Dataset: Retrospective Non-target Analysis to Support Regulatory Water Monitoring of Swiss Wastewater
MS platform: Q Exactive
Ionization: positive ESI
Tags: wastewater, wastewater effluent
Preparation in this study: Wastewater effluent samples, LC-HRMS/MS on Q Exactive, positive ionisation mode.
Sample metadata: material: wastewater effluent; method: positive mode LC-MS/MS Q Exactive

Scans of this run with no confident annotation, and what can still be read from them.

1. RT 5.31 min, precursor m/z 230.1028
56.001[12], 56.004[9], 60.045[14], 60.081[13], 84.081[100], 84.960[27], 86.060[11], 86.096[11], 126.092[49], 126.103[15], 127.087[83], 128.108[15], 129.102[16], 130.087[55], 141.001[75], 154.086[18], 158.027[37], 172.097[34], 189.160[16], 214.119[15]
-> Ion formula probably C10H16NO5+.
Assigned peaks: 60.045 C2H6NO+; 60.081 C3H10N+; 84.081 C5H10N+; 86.060 C4H8NO+; 86.096 C5H12N+; 126.092 C7H12NO+; 128.108 C7H14NO+; 130.087 C6H12NO2+; 154.086 C8H12NO2+ loss of C2H4O3; 172.097 C8H14NO3+ loss of C2H2O2

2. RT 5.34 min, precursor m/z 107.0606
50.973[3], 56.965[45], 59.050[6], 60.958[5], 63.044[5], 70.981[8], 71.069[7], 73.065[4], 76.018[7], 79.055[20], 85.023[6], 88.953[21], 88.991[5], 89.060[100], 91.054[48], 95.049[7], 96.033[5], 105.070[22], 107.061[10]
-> Ion formula probably C6H7N2+. The call may need more than this one scan. Some main peaks are unassigned, so the spectrum may be mixed.

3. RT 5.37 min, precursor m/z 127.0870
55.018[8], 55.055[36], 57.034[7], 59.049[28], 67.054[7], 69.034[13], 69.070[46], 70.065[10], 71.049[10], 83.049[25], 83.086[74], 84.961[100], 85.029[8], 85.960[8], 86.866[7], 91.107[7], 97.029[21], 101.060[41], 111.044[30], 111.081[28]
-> Ion formula probably C6H11N2O+.

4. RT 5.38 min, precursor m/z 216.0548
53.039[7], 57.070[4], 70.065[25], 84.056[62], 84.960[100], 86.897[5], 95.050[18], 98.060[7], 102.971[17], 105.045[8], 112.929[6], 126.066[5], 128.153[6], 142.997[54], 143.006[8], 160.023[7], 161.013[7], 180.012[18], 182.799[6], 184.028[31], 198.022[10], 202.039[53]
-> Losses from the precursor: CH4O to 184.028. Fragments with one fitting formula: 105.045 C6H5N2+, 98.060 C5H8NO+, 95.050 C6H7O+, 84.056 C3H6N3+, 70.065 C4H8N+, 53.039 C4H5+. Often a marker: 70.065 (proline immonium); isomers are possible. Formula: undetermined. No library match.

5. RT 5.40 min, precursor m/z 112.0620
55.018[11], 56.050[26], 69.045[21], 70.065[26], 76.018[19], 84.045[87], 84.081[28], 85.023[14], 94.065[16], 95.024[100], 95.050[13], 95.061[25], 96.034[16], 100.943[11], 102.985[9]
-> Ion formula C3H6N5+; adduct and structure open.

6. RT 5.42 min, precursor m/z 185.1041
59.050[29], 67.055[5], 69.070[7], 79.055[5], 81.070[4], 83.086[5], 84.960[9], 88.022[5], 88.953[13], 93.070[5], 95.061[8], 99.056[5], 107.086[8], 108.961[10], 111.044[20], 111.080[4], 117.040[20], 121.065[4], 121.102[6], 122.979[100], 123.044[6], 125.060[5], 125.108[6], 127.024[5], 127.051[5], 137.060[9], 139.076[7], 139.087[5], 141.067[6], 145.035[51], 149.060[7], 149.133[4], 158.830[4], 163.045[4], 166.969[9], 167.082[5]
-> Ion formula probably C7H13N4O2+. The call may need more than this one scan. Some main peaks are unassigned, so the spectrum may be mixed.

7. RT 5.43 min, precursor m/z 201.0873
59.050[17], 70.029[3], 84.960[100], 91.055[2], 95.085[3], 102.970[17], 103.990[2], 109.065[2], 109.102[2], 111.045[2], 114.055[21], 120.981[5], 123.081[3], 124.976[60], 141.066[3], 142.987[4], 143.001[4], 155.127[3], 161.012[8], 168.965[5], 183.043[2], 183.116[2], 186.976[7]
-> Ion formula C8H13N2O4+; adduct and structure open. A better scan would help confirm this. Some main peaks are unassigned, so the spectrum may be mixed.

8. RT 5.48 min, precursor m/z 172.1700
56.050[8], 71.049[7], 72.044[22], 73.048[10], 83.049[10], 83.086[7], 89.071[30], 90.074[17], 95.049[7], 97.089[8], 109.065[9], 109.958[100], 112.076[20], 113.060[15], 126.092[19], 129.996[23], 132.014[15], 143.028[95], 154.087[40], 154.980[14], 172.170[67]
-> Ion formula probably C10H22NO+. A better scan would help confirm this.

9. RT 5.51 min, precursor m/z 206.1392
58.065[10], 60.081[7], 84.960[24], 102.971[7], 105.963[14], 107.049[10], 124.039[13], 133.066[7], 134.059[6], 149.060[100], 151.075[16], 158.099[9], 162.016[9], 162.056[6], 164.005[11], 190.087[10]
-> Ion formula probably C9H20NO4+. A better scan would help confirm this. Some main peaks are unassigned, so the spectrum may be mixed.

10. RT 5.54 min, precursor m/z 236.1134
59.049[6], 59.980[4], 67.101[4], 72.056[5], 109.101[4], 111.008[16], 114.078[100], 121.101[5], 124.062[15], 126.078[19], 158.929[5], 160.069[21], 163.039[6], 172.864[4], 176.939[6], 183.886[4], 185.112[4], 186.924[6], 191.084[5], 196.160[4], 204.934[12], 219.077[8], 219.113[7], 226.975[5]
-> Fragments with one fitting formula: 72.056 C2H6N3+, 59.049 C3H7O+. Formula: undetermined. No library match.

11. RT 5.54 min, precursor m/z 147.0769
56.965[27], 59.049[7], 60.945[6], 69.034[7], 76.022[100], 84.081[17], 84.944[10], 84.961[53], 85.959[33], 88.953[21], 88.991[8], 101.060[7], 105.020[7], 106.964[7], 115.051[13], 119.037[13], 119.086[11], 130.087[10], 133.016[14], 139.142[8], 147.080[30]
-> Ion formula C5H11N2O3+; adduct and structure open. A better scan would help confirm this. Some main peaks are unassigned, so the spectrum may be mixed.

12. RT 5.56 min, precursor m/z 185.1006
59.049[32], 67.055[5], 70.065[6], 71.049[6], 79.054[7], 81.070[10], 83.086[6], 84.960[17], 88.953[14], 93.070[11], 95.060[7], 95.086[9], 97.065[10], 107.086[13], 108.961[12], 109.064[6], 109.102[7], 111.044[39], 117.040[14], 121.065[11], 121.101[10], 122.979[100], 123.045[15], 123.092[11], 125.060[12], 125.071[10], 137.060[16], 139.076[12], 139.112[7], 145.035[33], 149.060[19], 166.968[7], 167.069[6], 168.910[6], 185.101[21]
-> Ion formula probably C9H14NO3+. What was isolated is the M+1 isotope of that ion.

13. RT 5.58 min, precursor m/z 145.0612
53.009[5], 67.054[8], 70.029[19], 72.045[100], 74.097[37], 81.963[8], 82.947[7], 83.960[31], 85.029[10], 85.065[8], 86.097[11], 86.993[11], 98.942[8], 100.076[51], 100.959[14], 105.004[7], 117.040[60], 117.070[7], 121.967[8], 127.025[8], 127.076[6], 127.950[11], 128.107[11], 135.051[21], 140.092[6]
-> Ion formula probably C5H9N2O3+. A better scan would help confirm this. Some main peaks are unassigned, so the spectrum may be mixed.

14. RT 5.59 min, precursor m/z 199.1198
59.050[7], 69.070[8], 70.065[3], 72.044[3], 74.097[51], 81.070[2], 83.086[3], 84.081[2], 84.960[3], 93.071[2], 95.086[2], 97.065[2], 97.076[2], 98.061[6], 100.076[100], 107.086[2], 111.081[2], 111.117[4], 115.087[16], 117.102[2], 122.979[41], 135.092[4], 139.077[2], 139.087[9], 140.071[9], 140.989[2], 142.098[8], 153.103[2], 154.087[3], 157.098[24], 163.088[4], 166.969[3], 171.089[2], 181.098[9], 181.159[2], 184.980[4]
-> Likely formula C8H14N4O2 ([M+H]+, ion C8H15N4O2+).
Assigned peaks: 59.050 C3H7O+; 69.070 C5H9+; 74.097 C4H12N+; 98.061 C5H8NO+; 100.076 C5H10NO+ loss of C3H5N3O; 115.087 C5H11N2O+ loss of C3H4N2O; 139.087 C7H11N2O+ loss of CH4N2O; 140.071 C7H10NO2+ loss of CH5N3; 142.098 C6H12N3O+ loss of C2H3NO; 157.098 C7H13N2O2+ loss of CH2N2

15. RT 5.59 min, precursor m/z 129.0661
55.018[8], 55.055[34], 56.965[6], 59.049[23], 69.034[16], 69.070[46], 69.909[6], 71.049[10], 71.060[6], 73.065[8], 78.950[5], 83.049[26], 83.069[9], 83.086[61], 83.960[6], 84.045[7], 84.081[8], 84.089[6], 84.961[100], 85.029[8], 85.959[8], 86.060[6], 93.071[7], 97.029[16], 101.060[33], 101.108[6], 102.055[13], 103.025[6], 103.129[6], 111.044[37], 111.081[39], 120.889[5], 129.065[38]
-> Ion formula C5H9N2O2+; adduct and structure open.

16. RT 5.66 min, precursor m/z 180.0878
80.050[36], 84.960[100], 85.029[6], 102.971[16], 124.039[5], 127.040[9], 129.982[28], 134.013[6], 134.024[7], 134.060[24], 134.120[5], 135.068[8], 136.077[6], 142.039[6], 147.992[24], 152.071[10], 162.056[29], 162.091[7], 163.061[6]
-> Fragments with one fitting formula: 124.039 C6H6NO2+. Formula: undetermined. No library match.
